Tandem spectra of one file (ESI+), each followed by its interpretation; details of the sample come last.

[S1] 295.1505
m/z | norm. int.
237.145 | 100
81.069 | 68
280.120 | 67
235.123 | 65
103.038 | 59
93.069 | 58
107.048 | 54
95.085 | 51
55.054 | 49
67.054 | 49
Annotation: Fragments with one fitting formula: 103.038 C4H7O3+, 95.085 C7H11+, 93.069 C7H9+, 81.069 C6H9+, 67.054 C5H7+, 55.054 C4H7+. RT = 12.5 min

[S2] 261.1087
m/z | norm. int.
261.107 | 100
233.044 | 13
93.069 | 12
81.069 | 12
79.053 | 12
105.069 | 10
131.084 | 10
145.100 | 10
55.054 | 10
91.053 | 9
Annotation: Tentative composition C13H18NaO4+. A better scan would help confirm this. RT = 12.5 min.
Peak assignments: 261.107: C13H18NaO4+ (precursor); 145.100: C11H13+; 131.084: C10H11+; 105.069: C8H9+; 93.069: C7H9+; 91.053: C7H7+; 81.069: C6H9+; 79.053: C6H7+; 55.054: C4H7+

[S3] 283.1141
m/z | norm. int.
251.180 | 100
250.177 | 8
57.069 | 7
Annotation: Tentative composition C12H20NaO6+. The call may need more than this one scan. Some main peaks are unassigned, so the spectrum may be mixed. RT = 12.5 min

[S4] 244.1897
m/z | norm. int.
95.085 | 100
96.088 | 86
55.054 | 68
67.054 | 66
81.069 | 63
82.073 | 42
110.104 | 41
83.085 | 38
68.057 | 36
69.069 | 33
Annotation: Likely formula C13H25NO3 ([M+H]+, ion C13H26NO3+). RT = 12.5 min.
Peak assignments: 95.085: C7H11+; 83.085: C6H11+; 81.069: C6H9+; 69.069: C5H9+; 67.054: C5H7+; 55.054: C4H7+

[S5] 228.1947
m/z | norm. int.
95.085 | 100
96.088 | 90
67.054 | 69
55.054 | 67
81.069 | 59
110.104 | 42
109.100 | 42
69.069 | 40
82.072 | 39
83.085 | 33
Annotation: Tentative composition C13H26NO2+. RT = 12.5 min.
Peak assignments: 109.100: C8H13+; 95.085: C7H11+; 83.085: C6H11+; 81.069: C6H9+; 69.069: C5H9+; 67.054: C5H7+; 55.054: C4H7+

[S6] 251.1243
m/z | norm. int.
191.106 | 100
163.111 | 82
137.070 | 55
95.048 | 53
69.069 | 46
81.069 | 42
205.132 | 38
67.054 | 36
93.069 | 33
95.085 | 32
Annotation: Tentative composition C12H20NaO4+. The call may need more than this one scan. RT = 12.5 min.
Peak assignments: 191.106: C12H15O2+ (loss of H5NaO2); 163.111: C11H15O+ (loss of CH5NaO3); 95.085: C7H11+; 95.048: C6H7O+; 93.069: C7H9+; 81.069: C6H9+; 69.069: C5H9+; 67.054: C5H7+

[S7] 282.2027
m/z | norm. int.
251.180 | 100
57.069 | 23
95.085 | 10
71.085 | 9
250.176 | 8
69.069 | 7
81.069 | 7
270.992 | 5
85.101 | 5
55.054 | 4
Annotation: Fragments with one fitting formula: 81.069 C6H9+, 71.085 C5H11+, 69.069 C5H9+, 57.069 C4H9+. RT = 12.5 min

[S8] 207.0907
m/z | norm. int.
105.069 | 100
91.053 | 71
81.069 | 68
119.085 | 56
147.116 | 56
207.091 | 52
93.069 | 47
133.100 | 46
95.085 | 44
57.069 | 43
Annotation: Tentative composition C14H11N2+. RT = 12.5 min

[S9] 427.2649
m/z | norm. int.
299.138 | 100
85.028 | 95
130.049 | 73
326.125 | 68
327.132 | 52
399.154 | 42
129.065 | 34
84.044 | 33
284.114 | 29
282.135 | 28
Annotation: Fragments with one fitting formula: 130.049 C5H8NO3+, 129.065 C5H9N2O2+, 85.028 C4H5O2+, 84.044 C4H6NO+. Possible markers: 84.044 (glutamate or glutamine fragment). RT = 12.5 min

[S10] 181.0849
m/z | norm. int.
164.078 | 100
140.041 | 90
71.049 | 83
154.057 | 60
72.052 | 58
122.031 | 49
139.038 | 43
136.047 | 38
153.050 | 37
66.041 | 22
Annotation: Tentative composition C10H13O3+. A better scan would help confirm this. Some main peaks are unassigned, so the spectrum may be mixed. RT = 12.5 min

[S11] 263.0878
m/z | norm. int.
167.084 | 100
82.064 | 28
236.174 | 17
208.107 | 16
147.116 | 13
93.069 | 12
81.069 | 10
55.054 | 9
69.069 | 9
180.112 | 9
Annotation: Ion formula C12H16NaO5+; adduct and structure open. A better scan would help confirm this. RT = 12.5 min

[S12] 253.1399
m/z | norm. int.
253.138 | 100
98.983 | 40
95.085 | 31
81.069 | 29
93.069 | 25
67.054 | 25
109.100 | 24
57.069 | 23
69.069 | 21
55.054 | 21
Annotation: Tentative composition C12H22NaO4+. The call may need more than this one scan. RT = 12.5 min.
Peak assignments: 253.138: C12H22NaO4+ (precursor); 109.100: C8H13+; 95.085: C7H11+; 93.069: C7H9+; 81.069: C6H9+; 69.069: C5H9+; 67.054: C5H7+; 57.069: C4H9+; 55.054: C4H7+

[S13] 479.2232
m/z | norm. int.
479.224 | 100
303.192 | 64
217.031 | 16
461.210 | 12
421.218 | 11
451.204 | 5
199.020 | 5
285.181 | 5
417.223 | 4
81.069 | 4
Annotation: Mass differences fit H2O to 461.210, C6H8O6 to 303.192. Fragments with one fitting formula: 81.069 C6H9+. RT = 12.5 min

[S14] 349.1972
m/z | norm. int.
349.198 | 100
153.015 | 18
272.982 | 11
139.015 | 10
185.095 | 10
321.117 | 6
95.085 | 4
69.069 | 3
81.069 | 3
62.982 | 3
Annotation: Tentative composition C18H30NaO5+. RT = 12.6 min.
Peak assignments: 349.198: C18H30NaO5+ (precursor); 185.095: C13H13O+; 153.015: C5H6NaO4+; 95.085: C7H11+; 81.069: C6H9+; 69.069: C5H9+

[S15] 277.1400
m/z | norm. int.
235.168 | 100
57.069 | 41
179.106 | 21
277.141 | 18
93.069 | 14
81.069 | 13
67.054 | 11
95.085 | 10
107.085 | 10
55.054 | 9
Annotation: Likely formula C14H22O4 ([M+Na]+, ion C14H22NaO4+). RT = 12.6 min.
Peak assignments: 277.141: C14H22NaO4+ (precursor); 179.106: C11H15O2+ (loss of C3H7NaO2); 107.085: C8H11+; 95.085: C7H11+; 93.069: C7H9+; 81.069: C6H9+; 67.054: C5H7+; 57.069: C4H9+; 55.054: C4H7+

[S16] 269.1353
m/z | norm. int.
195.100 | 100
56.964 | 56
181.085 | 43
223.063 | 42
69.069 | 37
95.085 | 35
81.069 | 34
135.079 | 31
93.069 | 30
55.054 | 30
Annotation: Fragments with one fitting formula: 135.079 C9H11O+, 95.085 C7H11+, 93.069 C7H9+, 81.069 C6H9+, 69.069 C5H9+, 55.054 C4H7+. RT = 12.6 min

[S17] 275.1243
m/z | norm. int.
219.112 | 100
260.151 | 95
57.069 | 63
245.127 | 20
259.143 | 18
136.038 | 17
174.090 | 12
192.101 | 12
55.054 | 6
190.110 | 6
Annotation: Tentative composition C14H20NaO4+. Another ion of the same compound would help confirm this. RT = 12.6 min

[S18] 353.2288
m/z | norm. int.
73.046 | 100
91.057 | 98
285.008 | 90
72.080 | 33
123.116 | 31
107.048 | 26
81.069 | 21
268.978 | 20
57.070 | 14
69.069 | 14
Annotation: Likely siloxane background ion. RT = 12.6 min

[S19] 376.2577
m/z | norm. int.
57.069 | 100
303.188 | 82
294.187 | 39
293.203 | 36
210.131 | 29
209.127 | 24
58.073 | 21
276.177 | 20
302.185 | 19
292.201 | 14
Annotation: [M+H]+ of C21H33N3O3; best candidate, uncertain: CC(C)(C)C(=O)Nc1cc(NC(=O)C(C)(C)C)cc(NC(=O)C(C)(C)C)c1. RT = 12.6 min

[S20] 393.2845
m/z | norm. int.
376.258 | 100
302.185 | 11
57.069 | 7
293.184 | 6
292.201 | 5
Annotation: Tentative composition C21H37N4O3+. RT = 12.6 min

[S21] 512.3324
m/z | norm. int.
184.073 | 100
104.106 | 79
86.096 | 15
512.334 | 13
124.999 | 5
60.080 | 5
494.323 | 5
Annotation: A weak lead: LPC 16:0;O, C24H50NO8P, [M+H]+. RT = 12.6 min.
Peak assignments: 512.334: C24H51NO8P+ (precursor); 184.073: C5H15NO4P+; 124.999: C2H6O4P+; 104.106: C5H14NO+; 86.096: C5H12N+; 60.080: C3H10N+

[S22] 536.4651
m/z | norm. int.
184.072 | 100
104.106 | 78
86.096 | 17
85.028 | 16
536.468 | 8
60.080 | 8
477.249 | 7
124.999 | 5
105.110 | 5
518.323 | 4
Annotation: Fragments with one fitting formula: 104.106 C5H14NO+, 86.096 C5H12N+, 85.028 C4H5O2+, 60.080 C3H10N+. Possible markers: 104.106 (choline), 85.028 (the acylcarnitine marker). RT = 12.6 min

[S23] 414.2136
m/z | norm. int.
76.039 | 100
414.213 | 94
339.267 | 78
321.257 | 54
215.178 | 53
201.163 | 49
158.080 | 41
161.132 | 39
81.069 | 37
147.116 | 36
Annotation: Likely formula C21H33N3O3 ([M+K]+, ion C21H33KN3O3+). Another ion of the same compound would help confirm this. RT = 12.6 min.
Peak assignments: 414.213: C21H33KN3O3+ (precursor); 215.178: C16H23+; 201.163: C15H21+; 161.132: C12H17+; 158.080: C7H12NO3+; 147.116: C11H15+; 81.069: C6H9+; 76.039: C2H6NO2+

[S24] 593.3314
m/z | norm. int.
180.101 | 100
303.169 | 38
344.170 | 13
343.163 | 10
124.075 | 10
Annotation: [M+H]+ of C33H44N4O6, probably Urobilinogen, CCC1=C(C)C(Cc2[nH]c(Cc3[nH]c(CC4NC(=O)C(C)=C4CC)c(C)c3CCC(=O)O)c(CCC(=O)O)c2C)NC1=O. RT = 12.6 min.
Candidates for C33H44N4O6 [M+H]+, with the chance of each: Urobilinogen, CCC1=C(C)C(Cc2[nH]c(Cc3[nH]c(CC4NC(=O)C(C)=C4CC)c(C)c3CCC(=O)O)c(CCC(=O)O)c2C)NC1=O, p=0.70; CCC1=C(C)C(Cc2[nH]c(Cc3[nH]c(CC4NC(=O)C(CC)=C4C)c(C)c3CCC(=O)O)c(CCC(=O)O)c2C)NC1=O, p=0.06; none of these, p=0.24
Peak assignments: 344.170: C19H24N2O4+•; 343.163: C19H23N2O4+; 303.169: C17H23N2O3+; 180.101: C10H14NO2+; 124.075: C7H10NO+

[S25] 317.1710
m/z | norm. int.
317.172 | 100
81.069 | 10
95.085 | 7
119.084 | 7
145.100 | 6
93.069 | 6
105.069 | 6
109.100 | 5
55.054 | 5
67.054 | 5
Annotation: Ranked ion formulas (unconfirmed): C17H26NaO4+ (score 0.08, explains 91%). Fragments with one fitting formula: 145.100 C11H13+, 119.084 C9H11+, 109.100 C8H13+, 105.069 C8H9+, 95.085 C7H11+, 93.069 C7H9+, 81.069 C6H9+, 67.054 C5H7+, 55.054 C4H7+. RT = 12.6 min

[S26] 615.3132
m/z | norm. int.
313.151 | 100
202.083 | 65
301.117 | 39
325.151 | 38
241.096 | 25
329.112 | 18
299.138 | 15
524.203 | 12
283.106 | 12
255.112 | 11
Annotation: Likely formula C33H44N4O6 ([M+Na]+, ion C33H44N4NaO6+). RT = 12.6 min.
Candidates for C33H44N4O6 [M+Na]+, with the chance of each: Urobilinogen, CCC1=C(C)C(Cc2[nH]c(Cc3[nH]c(CC4NC(=O)C(C)=C4CC)c(C)c3CCC(=O)O)c(CCC(=O)O)c2C)NC1=O, p=0.46; none of these, p=0.54
Peak assignments: 325.151: C17H22N2NaO3+; 313.151: C16H22N2NaO3+; 202.083: C10H13NNaO2+

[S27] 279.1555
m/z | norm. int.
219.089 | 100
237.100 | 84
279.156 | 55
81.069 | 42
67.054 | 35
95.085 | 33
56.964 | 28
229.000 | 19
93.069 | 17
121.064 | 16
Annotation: Tentative composition C14H24NaO4+. Another ion of the same compound would help confirm this. RT = 12.6 min

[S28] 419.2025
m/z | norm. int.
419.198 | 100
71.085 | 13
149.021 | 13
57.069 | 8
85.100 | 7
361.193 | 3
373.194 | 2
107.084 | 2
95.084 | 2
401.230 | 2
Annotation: Fragments with one fitting formula: 107.084 C8H11+, 95.084 C7H11+, 85.100 C6H13+, 71.085 C5H11+, 57.069 C4H9+. RT = 12.6 min

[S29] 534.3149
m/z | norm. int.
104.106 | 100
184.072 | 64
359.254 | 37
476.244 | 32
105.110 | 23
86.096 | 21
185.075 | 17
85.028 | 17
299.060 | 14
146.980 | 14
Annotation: A weak lead: LPC 16:0;O, C24H50NO8P, [M+Na]+. RT = 12.6 min.
Peak assignments: 359.254: C23H35O3+; 146.980: C2H5NaO4P+; 104.106: C5H14NO+; 86.096: C5H12N+; 85.028: C4H5O2+

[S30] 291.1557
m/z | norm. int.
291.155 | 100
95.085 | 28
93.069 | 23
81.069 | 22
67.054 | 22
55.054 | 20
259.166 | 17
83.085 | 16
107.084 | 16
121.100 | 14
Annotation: Likely formula C15H24O4 ([M+Na]+, ion C15H24NaO4+). RT = 12.6 min.
Peak assignments: 291.155: C15H24NaO4+ (precursor); 121.100: C9H13+; 107.084: C8H11+; 95.085: C7H11+; 93.069: C7H9+; 83.085: C6H11+; 81.069: C6H9+; 67.054: C5H7+; 55.054: C4H7+

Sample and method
Sample origin: Homo sapiens
Acquired on: Orbitrap Fusion Lumos
Extract: cold ethanol protein precipitation
Material: plasma (NIST RM 8231 suite)
Method: C18 HSS T3, positive mode
Group: suite 1 material B
Project: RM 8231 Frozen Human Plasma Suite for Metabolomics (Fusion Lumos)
